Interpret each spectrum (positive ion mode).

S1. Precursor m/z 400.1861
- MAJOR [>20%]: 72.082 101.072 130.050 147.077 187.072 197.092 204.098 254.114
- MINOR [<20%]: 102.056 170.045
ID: Fragments with one fitting formula: 102.056 C4H8NO2+, 101.072 C4H9N2O+, 72.082 C4H10N+. No confident formula. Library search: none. RT = 4.7 min

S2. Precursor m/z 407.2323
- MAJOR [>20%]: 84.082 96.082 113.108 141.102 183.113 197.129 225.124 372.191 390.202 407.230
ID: Fragments with one fitting formula: 113.108 C6H13N2+, 96.082 C6H10N+, 84.082 C5H10N+. No confident formula. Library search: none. RT = 4.7 min

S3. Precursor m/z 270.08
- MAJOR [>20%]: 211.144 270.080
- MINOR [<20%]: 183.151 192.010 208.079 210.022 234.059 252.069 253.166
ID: No confident formula. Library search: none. RT = 4.6 min

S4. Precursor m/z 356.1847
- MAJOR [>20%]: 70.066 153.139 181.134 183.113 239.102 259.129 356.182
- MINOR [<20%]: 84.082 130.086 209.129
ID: Fragments with one fitting formula: 84.082 C5H10N+, 70.066 C4H8N+. No confident formula. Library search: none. RT = 4.7 min

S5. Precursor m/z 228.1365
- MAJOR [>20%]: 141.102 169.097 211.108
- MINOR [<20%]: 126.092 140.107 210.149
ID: No confident formula. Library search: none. RT = 4.5 min

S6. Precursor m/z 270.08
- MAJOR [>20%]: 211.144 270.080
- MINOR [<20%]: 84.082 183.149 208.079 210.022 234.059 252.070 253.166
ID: No confident formula. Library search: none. RT = 4.7 min

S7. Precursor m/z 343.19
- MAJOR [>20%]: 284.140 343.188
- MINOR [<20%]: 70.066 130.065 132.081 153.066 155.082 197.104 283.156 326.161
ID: No confident formula. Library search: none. RT = 4.6 min

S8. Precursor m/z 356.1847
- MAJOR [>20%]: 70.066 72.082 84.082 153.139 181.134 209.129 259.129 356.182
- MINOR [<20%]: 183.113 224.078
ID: Fragments with one fitting formula: 84.082 C5H10N+, 72.082 C4H10N+, 70.066 C4H8N+. No confident formula. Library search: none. RT = 4.6 min

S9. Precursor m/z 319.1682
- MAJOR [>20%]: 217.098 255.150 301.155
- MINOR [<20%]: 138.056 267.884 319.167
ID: No confident formula. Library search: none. RT = 4.6 min

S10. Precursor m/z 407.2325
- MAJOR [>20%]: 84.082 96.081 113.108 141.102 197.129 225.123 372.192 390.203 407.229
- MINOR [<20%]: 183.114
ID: Fragments with one fitting formula: 113.108 C6H13N2+, 96.081 C6H10N+, 84.082 C5H10N+. No confident formula. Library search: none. RT = 4.7 min

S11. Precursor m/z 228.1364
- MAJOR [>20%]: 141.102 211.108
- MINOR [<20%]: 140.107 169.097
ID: No confident formula. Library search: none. RT = 4.6 min

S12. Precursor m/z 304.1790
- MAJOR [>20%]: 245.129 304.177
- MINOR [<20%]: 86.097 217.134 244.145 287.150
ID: Fragments with one fitting formula: 86.097 C5H12N+. No confident formula. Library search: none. RT = 4.7 min

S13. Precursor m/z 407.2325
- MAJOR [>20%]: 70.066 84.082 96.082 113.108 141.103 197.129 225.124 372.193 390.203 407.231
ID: Fragments with one fitting formula: 113.108 C6H13N2+, 96.082 C6H10N+, 84.082 C5H10N+, 70.066 C4H8N+. No confident formula. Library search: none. RT = 4.6 min

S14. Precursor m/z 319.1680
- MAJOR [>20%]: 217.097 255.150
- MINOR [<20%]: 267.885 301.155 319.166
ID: No confident formula. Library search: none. RT = 4.6 min

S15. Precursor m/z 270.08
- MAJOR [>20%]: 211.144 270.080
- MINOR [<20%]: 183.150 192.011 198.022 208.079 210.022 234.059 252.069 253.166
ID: No confident formula. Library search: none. RT = 4.6 min

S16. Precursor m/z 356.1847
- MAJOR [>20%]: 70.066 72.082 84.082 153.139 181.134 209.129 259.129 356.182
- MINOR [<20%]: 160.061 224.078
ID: Fragments with one fitting formula: 84.082 C5H10N+, 72.082 C4H10N+, 70.066 C4H8N+. No confident formula. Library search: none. RT = 4.6 min

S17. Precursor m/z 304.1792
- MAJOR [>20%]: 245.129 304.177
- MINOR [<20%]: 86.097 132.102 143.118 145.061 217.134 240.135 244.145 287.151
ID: Fragments with one fitting formula: 86.097 C5H12N+. No confident formula. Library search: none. RT = 4.6 min

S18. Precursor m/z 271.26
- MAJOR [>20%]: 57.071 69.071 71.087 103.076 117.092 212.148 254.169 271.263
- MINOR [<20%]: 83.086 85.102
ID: Fragments with one fitting formula: 71.087 C5H11+, 69.071 C5H9+, 57.071 C4H9+. No confident formula. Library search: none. RT = 4.5 min

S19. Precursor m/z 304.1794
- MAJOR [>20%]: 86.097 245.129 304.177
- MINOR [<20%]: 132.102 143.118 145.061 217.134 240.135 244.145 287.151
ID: Fragments with one fitting formula: 86.097 C5H12N+. No confident formula. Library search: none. RT = 4.6 min

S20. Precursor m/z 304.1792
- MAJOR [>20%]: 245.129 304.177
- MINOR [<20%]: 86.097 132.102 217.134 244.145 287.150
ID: Fragments with one fitting formula: 86.097 C5H12N+. No confident formula. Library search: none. RT = 4.6 min

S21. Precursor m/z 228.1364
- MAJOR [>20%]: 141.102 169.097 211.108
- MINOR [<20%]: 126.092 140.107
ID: No confident formula. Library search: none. RT = 4.6 min

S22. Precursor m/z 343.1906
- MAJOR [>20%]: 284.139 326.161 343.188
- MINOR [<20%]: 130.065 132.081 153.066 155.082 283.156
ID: No confident formula. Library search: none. RT = 4.6 min

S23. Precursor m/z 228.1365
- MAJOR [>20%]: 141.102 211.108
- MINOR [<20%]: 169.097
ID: No confident formula. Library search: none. RT = 4.6 min

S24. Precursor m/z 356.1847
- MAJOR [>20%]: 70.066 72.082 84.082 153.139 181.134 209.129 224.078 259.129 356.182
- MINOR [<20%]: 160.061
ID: Fragments with one fitting formula: 84.082 C5H10N+, 72.082 C4H10N+, 70.066 C4H8N+. No confident formula. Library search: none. RT = 4.5 min

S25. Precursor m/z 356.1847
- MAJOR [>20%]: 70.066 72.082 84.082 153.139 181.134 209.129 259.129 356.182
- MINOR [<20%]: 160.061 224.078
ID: Fragments with one fitting formula: 84.082 C5H10N+, 72.082 C4H10N+, 70.066 C4H8N+. No confident formula. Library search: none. RT = 4.6 min

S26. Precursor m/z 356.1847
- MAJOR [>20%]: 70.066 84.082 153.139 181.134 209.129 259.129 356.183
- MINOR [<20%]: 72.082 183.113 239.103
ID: Fragments with one fitting formula: 84.082 C5H10N+, 72.082 C4H10N+, 70.066 C4H8N+. No confident formula. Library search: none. RT = 4.6 min

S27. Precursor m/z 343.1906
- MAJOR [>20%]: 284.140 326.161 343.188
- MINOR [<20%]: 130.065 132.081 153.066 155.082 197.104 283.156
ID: No confident formula. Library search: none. RT = 4.6 min

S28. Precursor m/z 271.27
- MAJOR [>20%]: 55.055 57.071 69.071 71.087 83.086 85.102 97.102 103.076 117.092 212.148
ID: Fragments with one fitting formula: 71.087 C5H11+, 69.071 C5H9+, 57.071 C4H9+, 55.055 C4H7+. No confident formula. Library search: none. RT = 4.6 min

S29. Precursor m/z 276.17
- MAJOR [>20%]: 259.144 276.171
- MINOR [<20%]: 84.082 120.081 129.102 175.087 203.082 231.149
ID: Fragments with one fitting formula: 84.082 C5H10N+. No confident formula. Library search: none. RT = 4.6 min

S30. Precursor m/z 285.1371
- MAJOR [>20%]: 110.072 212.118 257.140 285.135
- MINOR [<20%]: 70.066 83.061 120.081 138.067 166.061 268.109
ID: Fragments with one fitting formula: 83.061 C4H7N2+, 70.066 C4H8N+. No confident formula. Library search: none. RT = 4.6 min

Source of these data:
Organism: Streptomyces coelicolor
Mass spectrometer: Diones UltiMate 3000
Preparation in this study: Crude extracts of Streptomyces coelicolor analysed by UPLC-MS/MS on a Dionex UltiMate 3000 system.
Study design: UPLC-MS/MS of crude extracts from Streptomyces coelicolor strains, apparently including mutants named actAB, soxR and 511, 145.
Study: Streptomyces data August 2019
Tags: Streptomyces
